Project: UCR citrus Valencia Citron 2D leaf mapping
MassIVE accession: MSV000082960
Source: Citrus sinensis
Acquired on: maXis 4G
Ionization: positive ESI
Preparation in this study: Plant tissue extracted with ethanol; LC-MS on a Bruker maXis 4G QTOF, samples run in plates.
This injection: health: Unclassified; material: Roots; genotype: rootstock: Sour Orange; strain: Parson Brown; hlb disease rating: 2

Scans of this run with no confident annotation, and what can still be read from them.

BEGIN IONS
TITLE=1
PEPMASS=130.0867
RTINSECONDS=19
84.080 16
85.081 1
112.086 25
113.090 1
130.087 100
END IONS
Losses from the precursor: CH2O2 to 84.080. Low-mass fragments fit 84.080 C5H10N+. Possible markers: 84.080 (lysine or pipecolate immonium). Formula: undetermined. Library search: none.

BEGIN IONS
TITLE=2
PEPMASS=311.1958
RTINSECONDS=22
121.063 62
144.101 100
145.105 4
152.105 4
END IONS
Formula candidates: C16H27N2O4+ 0.61. Top candidate: [M+H]+ of C16H26N2O4. If C16H27N2O4+: fragments: 152.105 C9H14NO+, 144.101 C7H14NO2+, 121.063 C8H9O+. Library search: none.

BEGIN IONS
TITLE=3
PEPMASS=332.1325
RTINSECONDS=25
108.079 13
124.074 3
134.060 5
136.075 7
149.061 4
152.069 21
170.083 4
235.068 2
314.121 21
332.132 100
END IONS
[M+H]+ of C14H21NO8; a weak lead is Pyridoxine + O-Hex, Cc1ncc(COC2OC(CO)C(O)C(O)C2O)c(CO)c1O or something close to it. Likely class: Pyridines and derivatives.
Assigned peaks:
- 108.079 C7H10N+
- 124.074 C7H10NO+
- 136.075 C8H10NO+
- 152.069 C8H10NO2+
- 314.121 C14H20NO7+ loss of H2O
- 332.132 C14H22NO8+ precursor
Ranked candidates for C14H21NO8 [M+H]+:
- 23% Pyridoxine + O-Hex, Cc1ncc(COC2OC(CO)C(O)C(O)C2O)c(CO)c1O
- 6% Cc1ncc(COCC2OC(O)C(O)C(O)C2O)c(CO)c1O
- 4% Cc1ncc(COC2(CO)OC(CO)C(O)C2O)c(CO)c1O
- 67% other

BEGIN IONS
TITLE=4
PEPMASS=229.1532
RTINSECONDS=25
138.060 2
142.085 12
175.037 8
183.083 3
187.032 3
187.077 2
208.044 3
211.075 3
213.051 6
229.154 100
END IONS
Ion formula probably C11H21N2O3+. A better scan would help confirm this.

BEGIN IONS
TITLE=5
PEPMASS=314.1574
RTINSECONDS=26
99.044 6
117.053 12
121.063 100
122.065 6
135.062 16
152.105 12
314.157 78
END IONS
Ion formula probably C15H24NO6+.
Assigned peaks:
- 99.044 C5H7O2+
- 117.053 C5H9O3+
- 121.063 C8H9O+
- 152.105 C9H14NO+
- 314.157 C15H24NO6+ precursor
Ranked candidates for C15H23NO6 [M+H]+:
- 15% CNCCc1ccc(OC2OC(CO)C(O)C(O)C2O)cc1 (in silico)
- 85% other

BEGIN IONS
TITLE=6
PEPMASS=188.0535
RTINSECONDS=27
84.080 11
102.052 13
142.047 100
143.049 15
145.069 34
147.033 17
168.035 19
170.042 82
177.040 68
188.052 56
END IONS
Composition C7H10NO5+; not identified further. A better scan would help confirm this.

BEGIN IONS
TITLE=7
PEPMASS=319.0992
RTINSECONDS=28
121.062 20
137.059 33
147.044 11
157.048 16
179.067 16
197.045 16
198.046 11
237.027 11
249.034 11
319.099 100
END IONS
Ion formula probably C11H20NaO9+. Another ion of the same compound would help confirm this.

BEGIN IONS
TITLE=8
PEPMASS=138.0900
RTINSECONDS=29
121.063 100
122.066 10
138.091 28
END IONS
Ion formula probably C8H12NO+.
Assigned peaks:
- 121.063 C8H9O+ loss of NH3
- 138.091 C8H12NO+ precursor

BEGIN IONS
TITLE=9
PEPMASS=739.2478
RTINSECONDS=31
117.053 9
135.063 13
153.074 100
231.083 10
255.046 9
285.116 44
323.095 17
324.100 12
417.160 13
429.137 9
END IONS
C27H47O23+; most likely C27H46O23 as [M+H]+. No structure assigned. Likely class: Organooxygen compounds.
Assigned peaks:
- 117.053 C5H9O3+
- 135.063 C5H11O4+
- 153.074 C5H13O5+
- 231.083 C10H15O6+
- 255.046 C11H11O7+
- 285.116 C10H21O9+
- 323.095 C12H19O10+
- 417.160 C15H29O13+
Ranked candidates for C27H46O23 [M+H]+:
- 9% COC1C(C(=O)O)OC(OC2C(OC3COC(OC(CO)C(O)C(O)CO)C(O)C3O)OCC(OC3OCC(O)C(O)C3O)C2O)C(O)C1O
- 5% COC1C(C(=O)O)OC(OC2C(OC3COC(OC4COC(OC(CO)C(O)C(O)CO)C(O)C4O)C(O)C3O)OCC(O)C2O)C(O)C1O (in silico)
- 86% other

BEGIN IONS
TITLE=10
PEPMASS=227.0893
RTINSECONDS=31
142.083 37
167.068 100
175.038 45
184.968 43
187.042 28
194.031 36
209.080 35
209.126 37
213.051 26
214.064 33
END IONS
Ion formula probably C11H15O5+. A better scan would help confirm this. Some main peaks are unassigned, so the spectrum may be mixed.

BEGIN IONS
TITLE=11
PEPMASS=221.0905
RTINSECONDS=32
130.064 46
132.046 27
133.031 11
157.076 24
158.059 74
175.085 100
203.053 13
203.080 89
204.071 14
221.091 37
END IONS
Ion formula probably C11H13N2O3+. A better scan would help confirm this.
Assigned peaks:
- 130.064 C9H8N+ loss of C2H5NO3
- 158.059 C10H8NO+ loss of CH5NO2
- 175.085 C10H11N2O+ loss of CH2O2
- 203.080 C11H11N2O2+ loss of H2O
- 221.091 C11H13N2O3+ precursor

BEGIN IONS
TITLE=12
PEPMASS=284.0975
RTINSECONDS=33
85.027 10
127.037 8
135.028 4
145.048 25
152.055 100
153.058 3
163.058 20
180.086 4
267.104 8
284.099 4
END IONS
[M+H]+ of C10H13N5O5; a weak lead is Guanosine, Nc1nc2c(ncn2C2OC(CO)C(O)C2O)c(=O)[nH]1 or something close to it. Likely class: Purine nucleosides.
Assigned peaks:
- 85.027 C4H5O2+
- 127.037 C6H7O3+
- 145.048 C6H9O4+
- 152.055 C5H6N5O+
- 163.058 C6H11O5+
- 284.099 C10H14N5O5+ precursor
Ranked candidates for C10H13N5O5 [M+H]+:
- 5% Crotonoside, Nc1nc(O)nc2c1ncn2C1OC(CO)C(O)C1O
- 5% Guanosine, Nc1nc2c(ncn2C2OC(CO)C(O)C2O)c(=O)[nH]1
- 90% other

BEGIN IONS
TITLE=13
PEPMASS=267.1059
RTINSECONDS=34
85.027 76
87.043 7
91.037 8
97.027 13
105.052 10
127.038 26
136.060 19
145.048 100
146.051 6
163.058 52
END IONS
Ion formula probably C10H19O8+.
Assigned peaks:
- 85.027 C4H5O2+
- 87.043 C4H7O2+
- 91.037 C3H7O3+
- 97.027 C5H5O2+
- 105.052 C4H9O3+
- 127.038 C6H7O3+
- 145.048 C6H9O4+
- 163.058 C6H11O5+

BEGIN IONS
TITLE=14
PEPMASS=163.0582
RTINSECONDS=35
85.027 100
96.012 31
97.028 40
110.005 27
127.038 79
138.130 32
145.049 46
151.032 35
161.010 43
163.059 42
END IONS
Formula: undetermined. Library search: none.

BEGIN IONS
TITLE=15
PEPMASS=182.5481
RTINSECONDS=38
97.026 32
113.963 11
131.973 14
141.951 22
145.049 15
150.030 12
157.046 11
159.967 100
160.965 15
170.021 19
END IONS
Reads as inorganic or metal-containing ion. A better scan would help confirm this.

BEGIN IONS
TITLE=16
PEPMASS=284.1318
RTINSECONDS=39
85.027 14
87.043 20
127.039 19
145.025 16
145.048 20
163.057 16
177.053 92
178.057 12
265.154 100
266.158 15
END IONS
Ion formula probably C10H22NO8+. A better scan would help confirm this. Some main peaks are unassigned, so the spectrum may be mixed.

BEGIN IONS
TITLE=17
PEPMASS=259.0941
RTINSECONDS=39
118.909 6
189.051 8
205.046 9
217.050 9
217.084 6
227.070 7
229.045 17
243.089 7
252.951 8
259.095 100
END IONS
Composition C15H15O4+; not identified further. A better scan would help confirm this.

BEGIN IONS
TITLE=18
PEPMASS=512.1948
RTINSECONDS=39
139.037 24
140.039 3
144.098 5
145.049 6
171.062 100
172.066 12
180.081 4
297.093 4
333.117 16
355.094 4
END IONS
C20H34NO14+; most likely C20H30O14 as [M+NH4]+. No structure assigned.
Assigned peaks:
- 139.037 C7H7O3+
- 145.049 C6H9O4+
- 171.062 C8H11O4+
- 180.081 C13H10N+
- 333.117 C14H21O9+

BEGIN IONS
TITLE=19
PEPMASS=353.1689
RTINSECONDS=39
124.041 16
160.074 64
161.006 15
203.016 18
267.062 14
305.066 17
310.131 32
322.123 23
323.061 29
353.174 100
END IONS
Losses from the precursor: CH5N to 322.123. Formula: undetermined. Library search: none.

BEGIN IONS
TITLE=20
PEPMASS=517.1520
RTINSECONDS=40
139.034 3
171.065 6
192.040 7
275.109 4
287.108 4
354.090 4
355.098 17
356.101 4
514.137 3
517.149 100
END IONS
C20H30NaO14+; most likely C20H30O14 as [M+Na]+. No structure assigned. Another ion of the same compound would help confirm this.
Assigned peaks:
- 171.065 C8H11O4+
- 517.149 C20H30NaO14+ precursor

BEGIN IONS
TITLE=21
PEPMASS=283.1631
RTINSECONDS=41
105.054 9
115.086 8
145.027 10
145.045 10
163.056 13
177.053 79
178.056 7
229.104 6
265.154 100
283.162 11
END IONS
C14H23N2O4+; most likely C14H22N2O4 as [M+H]+. No structure assigned.
Assigned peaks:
- 105.054 C4H9O3+
- 115.086 C5H11N2O+
- 145.027 C9H5O2+
- 265.154 C14H21N2O3+ loss of H2O
- 283.162 C14H23N2O4+ precursor
Ranked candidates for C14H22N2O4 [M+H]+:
- 19% COc1cc(C(O)CC(=O)NCCCCN)ccc1O (in silico)
- 3% COC1=CC(O)(CCC(=O)NCCCCN)C=CC1=O (in silico)
- 78% other

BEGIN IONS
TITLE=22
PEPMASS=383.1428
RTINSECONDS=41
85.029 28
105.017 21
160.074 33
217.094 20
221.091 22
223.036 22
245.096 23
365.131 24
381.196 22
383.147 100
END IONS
Losses from the precursor: H2O to 365.131. Low-mass fragments fit 105.017 C3H5O4+, 85.029 C4H5O2+. Formula candidates: C17H23N2O8+ 0.30. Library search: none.

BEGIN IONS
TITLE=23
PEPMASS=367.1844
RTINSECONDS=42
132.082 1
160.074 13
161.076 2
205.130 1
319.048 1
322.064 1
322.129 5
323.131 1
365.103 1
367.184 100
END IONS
Ion formula probably C18H27N2O6+. A better scan would help confirm this.
Assigned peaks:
- 160.074 C10H10NO+
- 205.130 C12H17N2O+
- 367.184 C18H27N2O6+ precursor
Ranked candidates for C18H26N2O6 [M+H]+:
- 10% CN(C)CCc1c[nH]c2ccc(OC3OC(CO)C(O)C(O)C3O)cc12
- 90% other

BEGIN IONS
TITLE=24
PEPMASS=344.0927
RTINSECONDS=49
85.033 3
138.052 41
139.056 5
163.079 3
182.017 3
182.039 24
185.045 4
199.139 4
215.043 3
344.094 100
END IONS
Losses from the precursor: C6H10O5 to 182.039. Formula: undetermined. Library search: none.

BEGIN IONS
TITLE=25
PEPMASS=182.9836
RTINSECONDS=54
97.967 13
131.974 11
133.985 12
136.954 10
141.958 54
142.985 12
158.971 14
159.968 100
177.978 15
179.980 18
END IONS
Reads as inorganic or metal-containing ion. A better scan would help confirm this.

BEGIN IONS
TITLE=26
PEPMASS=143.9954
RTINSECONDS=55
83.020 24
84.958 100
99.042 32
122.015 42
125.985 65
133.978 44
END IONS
Reads as inorganic or metal-containing ion.

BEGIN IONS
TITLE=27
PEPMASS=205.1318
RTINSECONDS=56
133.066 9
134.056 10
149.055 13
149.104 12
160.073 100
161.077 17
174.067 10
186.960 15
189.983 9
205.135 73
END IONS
Losses from the precursor: C2H7N to 160.073. Formula: undetermined. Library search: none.

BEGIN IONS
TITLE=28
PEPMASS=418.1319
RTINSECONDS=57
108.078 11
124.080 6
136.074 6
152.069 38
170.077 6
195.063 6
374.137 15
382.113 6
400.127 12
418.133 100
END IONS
[M+H]+ of C17H23NO11; a weak lead is Cc1ncc(COC2OC(COC(=O)CC(=O)O)C(O)C(O)C2O)c(CO)c1O or something close to it. A better scan would help confirm this.
Assigned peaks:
- 108.078 C7H10N+
- 136.074 C8H10NO+
- 152.069 C8H10NO2+
- 195.063 C10H11O4+
- 382.113 C17H20NO9+ loss of 2 H2O
- 418.133 C17H24NO11+ precursor
Ranked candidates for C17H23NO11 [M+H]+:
- 66% Cc1ncc(COC2OC(COC(=O)CC(=O)O)C(O)C(O)C2O)c(CO)c1O
- 34% other

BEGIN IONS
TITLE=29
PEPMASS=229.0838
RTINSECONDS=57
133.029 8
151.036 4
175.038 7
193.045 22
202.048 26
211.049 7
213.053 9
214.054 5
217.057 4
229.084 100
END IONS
Composition C14H13O3+; not identified further. A better scan would help confirm this.

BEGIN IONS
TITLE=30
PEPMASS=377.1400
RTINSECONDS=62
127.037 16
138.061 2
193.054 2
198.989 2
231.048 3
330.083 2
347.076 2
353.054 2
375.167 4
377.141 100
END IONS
Ion formula probably C14H26NaO10+. Another ion of the same compound would help confirm this.
